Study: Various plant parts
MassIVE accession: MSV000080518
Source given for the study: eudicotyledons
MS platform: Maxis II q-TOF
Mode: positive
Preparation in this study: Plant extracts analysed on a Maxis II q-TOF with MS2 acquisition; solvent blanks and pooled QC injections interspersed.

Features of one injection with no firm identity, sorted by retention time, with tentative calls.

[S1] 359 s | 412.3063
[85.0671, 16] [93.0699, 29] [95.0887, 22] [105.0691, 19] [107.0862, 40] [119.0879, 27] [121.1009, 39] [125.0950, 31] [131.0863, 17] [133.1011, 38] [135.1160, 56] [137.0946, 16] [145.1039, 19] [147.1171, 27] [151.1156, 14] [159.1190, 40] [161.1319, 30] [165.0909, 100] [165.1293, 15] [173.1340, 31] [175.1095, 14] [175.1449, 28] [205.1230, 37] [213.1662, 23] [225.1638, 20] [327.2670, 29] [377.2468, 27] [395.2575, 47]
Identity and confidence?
Ion formula probably C23H42NO5+.

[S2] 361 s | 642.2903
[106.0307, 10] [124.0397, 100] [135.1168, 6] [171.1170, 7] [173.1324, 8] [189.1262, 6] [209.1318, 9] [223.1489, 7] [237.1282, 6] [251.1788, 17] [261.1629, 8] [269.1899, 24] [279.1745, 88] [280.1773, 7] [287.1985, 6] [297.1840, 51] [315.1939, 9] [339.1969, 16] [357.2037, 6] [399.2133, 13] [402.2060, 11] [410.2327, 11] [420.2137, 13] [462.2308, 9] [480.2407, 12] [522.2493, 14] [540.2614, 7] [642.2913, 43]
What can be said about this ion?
Tentatively C=C1C(OC(C)=O)CC(OC(=O)c2cccnc2)C(C)(C)C=CC(C)C(=O)C2(OC(C)=O)CC(C)C(OC(C)=O)C2C1OC(C)=O or a related isomer (C34H43NO11, [M+H]+). Class: Prenol lipids. Estimated probability 0.51.
Annotated peaks: 642.2913 C34H44NO11+ precursor; 540.2614 C30H38NO8+ (loss of C4H6O3); 522.2493 C30H36NO7+ (loss of C4H8O4); 420.2137 C23H32O7+•; 410.2327 C25H32NO4+; 402.2060 C26H28NO3+; 339.1969 C22H27O3+; 297.1840 C20H25O2+; 279.1745 C20H23O+; 269.1899 C19H25O+; 261.1629 C20H21+; 251.1788 C19H23+; 237.1282 C17H17O+; 223.1489 C17H19+; 209.1318 C16H17+; 173.1324 C13H17+; 171.1170 C13H15+; 124.0397 C6H6NO2+
Ranked candidates for C34H43NO11 [M+H]+: C=C1C(OC(C)=O)CC(OC(=O)c2cccnc2)C(C)(C)C=CC(C)C(=O)C2(OC(C)=O)CC(C)C(OC(C)=O)C2C1OC(C)=O: 0.27; C=C1CC(OC(C)=O)C(OC(=O)c2cccnc2)C(C)(C)C=CC(C)C(=O)C2(OC(C)=O)CC(C)C(OC(C)=O)C2C1OC(C)=O: 0.07; none of these: 0.66

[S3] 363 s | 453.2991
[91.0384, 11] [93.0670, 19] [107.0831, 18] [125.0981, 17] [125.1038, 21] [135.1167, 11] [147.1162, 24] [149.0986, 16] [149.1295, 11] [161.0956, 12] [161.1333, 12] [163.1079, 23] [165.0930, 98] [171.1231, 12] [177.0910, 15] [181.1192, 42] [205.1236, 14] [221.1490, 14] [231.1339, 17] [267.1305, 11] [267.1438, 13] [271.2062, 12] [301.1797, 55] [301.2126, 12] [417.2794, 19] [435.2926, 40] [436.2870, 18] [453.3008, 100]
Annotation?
Ion formula probably C29H41O4+.

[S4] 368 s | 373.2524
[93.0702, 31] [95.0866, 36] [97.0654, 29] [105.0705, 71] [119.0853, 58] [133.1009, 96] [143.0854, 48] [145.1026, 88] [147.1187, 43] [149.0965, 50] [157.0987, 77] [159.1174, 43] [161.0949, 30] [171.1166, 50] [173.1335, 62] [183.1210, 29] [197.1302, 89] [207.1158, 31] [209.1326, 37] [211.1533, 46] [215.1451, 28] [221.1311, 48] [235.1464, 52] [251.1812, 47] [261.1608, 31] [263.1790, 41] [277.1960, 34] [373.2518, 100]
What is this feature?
Low-mass fragments fit 171.1166 C13H15+, 149.0965 C10H13O+, 143.0854 C11H11+, 119.0853 C9H11+, 105.0705 C8H9+, 97.0654 C6H9O+, 93.0702 C7H9+.

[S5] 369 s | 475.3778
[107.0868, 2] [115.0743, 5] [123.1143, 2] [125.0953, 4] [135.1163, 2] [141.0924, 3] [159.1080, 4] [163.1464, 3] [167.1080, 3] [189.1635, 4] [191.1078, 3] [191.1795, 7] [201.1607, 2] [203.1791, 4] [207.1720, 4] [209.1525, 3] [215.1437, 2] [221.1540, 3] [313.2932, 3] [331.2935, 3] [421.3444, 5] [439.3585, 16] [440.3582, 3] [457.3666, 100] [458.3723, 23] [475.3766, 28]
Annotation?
Likely formula C30H50O4 ([M+H]+, ion C30H51O4+). Estimated probability 0.85.
Annotated peaks: 475.3766 C30H51O4+ precursor; 457.3666 C30H49O3+ (loss of H2O); 439.3585 C30H47O2+ (loss of 2 H2O); 421.3444 C30H45O+ (loss of 3 H2O); 191.1795 C14H23+; 189.1635 C14H21+

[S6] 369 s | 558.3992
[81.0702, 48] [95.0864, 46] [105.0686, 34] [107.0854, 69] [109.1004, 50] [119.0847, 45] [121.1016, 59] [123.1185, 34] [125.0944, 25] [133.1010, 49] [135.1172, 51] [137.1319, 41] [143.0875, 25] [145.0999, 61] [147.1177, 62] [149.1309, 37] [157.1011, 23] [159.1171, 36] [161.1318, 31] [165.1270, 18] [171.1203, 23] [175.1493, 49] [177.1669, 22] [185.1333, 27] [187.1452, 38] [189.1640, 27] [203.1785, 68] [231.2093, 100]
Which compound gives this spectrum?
Ion formula probably C30H56NO8+. This ion alone may not settle the call. Estimated probability 0.86.
Annotated peaks: 189.1640 C14H21+; 185.1333 C14H17+; 165.1270 C11H17O+; 157.1011 C12H13+; 137.1319 C10H17+; 119.0847 C9H11+; 109.1004 C8H13+; 107.0854 C8H11+; 95.0864 C7H11+; 81.0702 C6H9+

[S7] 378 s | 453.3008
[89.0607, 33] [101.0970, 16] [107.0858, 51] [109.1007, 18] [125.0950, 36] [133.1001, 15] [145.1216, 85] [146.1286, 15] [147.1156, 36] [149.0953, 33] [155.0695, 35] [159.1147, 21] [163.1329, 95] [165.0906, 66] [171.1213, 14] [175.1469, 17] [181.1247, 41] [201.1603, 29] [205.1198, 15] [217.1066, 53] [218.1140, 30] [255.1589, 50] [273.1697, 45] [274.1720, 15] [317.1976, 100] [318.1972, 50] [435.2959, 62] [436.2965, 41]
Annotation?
Low-mass fragments fit 163.1329 C8H19O3+, 146.1286 C6H16N3O+, 109.1007 C8H13+, 107.0858 C8H11+.

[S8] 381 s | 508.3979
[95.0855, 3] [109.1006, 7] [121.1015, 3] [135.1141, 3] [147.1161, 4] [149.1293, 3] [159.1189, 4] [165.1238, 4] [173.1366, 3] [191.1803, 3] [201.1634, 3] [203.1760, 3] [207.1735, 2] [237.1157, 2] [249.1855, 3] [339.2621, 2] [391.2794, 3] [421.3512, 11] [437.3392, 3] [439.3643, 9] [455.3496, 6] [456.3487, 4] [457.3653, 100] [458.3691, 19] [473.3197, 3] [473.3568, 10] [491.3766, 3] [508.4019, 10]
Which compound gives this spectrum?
Likely formula C30H50O5 ([M+NH4]+, ion C30H54NO5+).

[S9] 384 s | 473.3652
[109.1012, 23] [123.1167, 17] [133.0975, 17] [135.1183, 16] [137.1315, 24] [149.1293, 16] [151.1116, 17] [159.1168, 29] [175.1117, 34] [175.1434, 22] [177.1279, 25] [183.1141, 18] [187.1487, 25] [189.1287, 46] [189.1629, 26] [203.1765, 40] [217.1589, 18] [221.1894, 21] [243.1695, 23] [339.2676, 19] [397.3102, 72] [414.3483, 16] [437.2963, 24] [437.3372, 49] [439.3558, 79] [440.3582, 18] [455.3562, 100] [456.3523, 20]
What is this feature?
Losses from the precursor: H2O to 455.3562. Low-mass fragments fit 151.1116 C10H15O+, 109.1012 C8H13+.

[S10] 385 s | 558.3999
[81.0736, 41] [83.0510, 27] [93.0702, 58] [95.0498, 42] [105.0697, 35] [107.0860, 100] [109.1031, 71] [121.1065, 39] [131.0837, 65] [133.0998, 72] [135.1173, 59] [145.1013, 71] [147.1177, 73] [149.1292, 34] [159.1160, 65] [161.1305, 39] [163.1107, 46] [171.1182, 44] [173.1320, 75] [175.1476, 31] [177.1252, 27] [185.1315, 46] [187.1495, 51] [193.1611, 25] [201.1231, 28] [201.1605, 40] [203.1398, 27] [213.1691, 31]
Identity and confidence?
Composition C30H56NO8+; not identified further. This ion alone may not settle the call.

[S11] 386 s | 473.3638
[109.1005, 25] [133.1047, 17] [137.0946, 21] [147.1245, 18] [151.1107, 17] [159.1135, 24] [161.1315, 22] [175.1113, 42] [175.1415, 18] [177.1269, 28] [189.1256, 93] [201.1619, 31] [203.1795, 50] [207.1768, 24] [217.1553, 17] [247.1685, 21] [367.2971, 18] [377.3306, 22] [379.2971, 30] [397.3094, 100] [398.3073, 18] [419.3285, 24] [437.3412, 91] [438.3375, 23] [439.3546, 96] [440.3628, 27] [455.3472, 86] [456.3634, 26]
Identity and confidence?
Ion formula probably C30H49O4+.

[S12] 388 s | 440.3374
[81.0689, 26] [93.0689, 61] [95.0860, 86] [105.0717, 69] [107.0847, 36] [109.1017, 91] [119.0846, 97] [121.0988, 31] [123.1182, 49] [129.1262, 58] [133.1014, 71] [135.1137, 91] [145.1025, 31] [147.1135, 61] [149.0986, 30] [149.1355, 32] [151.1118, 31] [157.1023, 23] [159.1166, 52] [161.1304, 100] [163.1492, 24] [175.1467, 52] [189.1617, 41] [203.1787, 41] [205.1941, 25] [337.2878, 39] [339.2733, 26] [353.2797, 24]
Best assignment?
Ion formula probably C25H46NO5+.

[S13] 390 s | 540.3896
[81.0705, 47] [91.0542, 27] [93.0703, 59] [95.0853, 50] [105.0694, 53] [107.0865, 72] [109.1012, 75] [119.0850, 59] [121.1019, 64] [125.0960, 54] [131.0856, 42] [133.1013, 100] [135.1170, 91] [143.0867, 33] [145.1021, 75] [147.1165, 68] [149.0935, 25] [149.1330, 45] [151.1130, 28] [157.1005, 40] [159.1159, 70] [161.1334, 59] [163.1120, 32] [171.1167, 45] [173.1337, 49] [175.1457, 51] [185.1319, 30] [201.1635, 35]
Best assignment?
Likely formula C30H50O7 ([M+NH4]+, ion C30H54NO7+). Estimated probability 0.90.
Annotated peaks: 201.1635 C15H21+; 185.1319 C14H17+; 171.1167 C13H15+; 163.1120 C11H15O+; 157.1005 C12H13+; 131.0856 C10H11+; 125.0960 C8H13O+; 119.0850 C9H11+; 109.1012 C8H13+; 105.0694 C8H9+; 95.0853 C7H11+; 93.0703 C7H9+; 91.0542 C7H7+; 81.0705 C6H9+

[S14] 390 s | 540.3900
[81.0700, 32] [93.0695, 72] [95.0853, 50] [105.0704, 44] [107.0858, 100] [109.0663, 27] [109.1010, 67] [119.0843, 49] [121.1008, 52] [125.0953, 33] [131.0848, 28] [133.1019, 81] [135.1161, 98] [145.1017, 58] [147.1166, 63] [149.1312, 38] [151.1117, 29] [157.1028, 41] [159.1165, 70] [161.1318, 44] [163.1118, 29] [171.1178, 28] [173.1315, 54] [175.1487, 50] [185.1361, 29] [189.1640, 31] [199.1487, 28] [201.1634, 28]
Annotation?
Likely formula C30H50O7 ([M+NH4]+, ion C30H54NO7+). Estimated probability 0.90.
Annotated peaks: 201.1634 C15H21+; 199.1487 C15H19+; 189.1640 C14H21+; 173.1315 C13H17+; 171.1178 C13H15+; 163.1118 C11H15O+; 151.1117 C10H15O+; 145.1017 C11H13+; 131.0848 C10H11+; 125.0953 C8H13O+; 109.1010 C8H13+; 107.0858 C8H11+; 105.0704 C8H9+; 95.0853 C7H11+; 93.0695 C7H9+; 81.0700 C6H9+

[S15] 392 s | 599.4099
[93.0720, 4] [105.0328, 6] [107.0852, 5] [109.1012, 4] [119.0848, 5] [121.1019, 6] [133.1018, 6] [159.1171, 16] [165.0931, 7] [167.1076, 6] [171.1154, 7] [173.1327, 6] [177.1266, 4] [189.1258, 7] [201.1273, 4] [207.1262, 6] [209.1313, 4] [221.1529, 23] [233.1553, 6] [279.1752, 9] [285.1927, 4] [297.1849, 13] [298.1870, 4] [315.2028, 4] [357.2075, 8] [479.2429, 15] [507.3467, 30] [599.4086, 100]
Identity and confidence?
Ion formula probably C40H55O4+. Class: Prenol lipids. Estimated probability 0.69.
Annotated peaks: 599.4086 C40H55O4+ precursor; 507.3467 C33H47O4+ (loss of C7H8); 357.2075 C22H29O4+; 297.1849 C20H25O2+; 279.1752 C20H23O+; 221.1529 C14H21O2+; 201.1273 C14H17O+; 177.1266 C12H17O+; 173.1327 C13H17+; 167.1076 C10H15O2+; 119.0848 C9H11+; 109.1012 C8H13+; 107.0852 C8H11+; 105.0328 C7H5O+

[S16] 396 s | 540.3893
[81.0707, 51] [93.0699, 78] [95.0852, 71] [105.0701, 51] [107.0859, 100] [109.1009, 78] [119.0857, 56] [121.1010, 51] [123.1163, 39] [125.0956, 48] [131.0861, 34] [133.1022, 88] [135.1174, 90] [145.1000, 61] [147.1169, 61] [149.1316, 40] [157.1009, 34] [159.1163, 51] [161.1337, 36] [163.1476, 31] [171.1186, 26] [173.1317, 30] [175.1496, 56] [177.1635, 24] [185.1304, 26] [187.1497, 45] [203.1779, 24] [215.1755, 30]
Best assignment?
Likely formula C30H50O7 ([M+NH4]+, ion C30H54NO7+). Estimated probability 0.90.
Annotated peaks: 177.1635 C13H21+; 173.1317 C13H17+; 157.1009 C12H13+; 131.0861 C10H11+; 125.0956 C8H13O+; 119.0857 C9H11+; 109.1009 C8H13+; 107.0859 C8H11+; 105.0701 C8H9+; 95.0852 C7H11+; 93.0699 C7H9+; 81.0707 C6H9+

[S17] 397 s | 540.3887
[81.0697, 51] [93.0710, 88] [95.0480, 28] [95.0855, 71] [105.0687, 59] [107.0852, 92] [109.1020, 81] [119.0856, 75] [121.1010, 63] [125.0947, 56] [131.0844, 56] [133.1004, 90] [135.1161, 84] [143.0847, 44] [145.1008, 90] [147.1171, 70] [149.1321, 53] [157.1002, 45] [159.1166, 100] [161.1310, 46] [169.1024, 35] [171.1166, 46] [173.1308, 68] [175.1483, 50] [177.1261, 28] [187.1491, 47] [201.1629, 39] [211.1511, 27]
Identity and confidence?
Likely formula C30H50O7 ([M+NH4]+, ion C30H54NO7+). Estimated probability 0.90.
Annotated peaks: 201.1629 C15H21+; 171.1166 C13H15+; 157.1002 C12H13+; 145.1008 C11H13+; 143.0847 C11H11+; 119.0856 C9H11+; 109.1020 C8H13+; 107.0852 C8H11+; 95.0855 C7H11+; 81.0697 C6H9+

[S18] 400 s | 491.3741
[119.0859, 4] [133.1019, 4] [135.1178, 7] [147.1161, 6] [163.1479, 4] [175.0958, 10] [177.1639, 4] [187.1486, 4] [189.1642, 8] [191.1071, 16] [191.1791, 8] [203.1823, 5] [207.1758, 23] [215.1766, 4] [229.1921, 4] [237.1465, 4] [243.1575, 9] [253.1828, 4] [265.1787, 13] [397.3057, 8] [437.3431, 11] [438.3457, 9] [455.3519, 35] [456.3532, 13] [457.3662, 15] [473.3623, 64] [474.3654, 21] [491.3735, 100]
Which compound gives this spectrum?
Ion formula probably C30H51O5+. Estimated probability 0.82.
Annotated peaks: 491.3735 C30H51O5+ precursor; 473.3623 C30H49O4+ (loss of H2O); 455.3519 C30H47O3+ (loss of 2 H2O); 437.3431 C30H45O2+ (loss of 3 H2O); 265.1787 C16H25O3+; 191.1791 C14H23+; 191.1071 C12H15O2+; 189.1642 C14H21+; 187.1486 C14H19+; 177.1639 C13H21+; 175.0958 C8H15O4+; 119.0859 C9H11+

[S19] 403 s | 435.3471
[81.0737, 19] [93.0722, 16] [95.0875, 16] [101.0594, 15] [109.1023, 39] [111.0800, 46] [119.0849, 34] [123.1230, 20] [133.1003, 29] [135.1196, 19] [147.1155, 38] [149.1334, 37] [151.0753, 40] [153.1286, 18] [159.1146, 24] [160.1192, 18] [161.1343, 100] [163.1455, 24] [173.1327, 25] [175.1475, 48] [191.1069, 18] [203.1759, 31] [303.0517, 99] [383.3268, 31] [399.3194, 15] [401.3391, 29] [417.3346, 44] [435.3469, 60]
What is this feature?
Composition C27H47O4+; not identified further. A better scan would help confirm this.
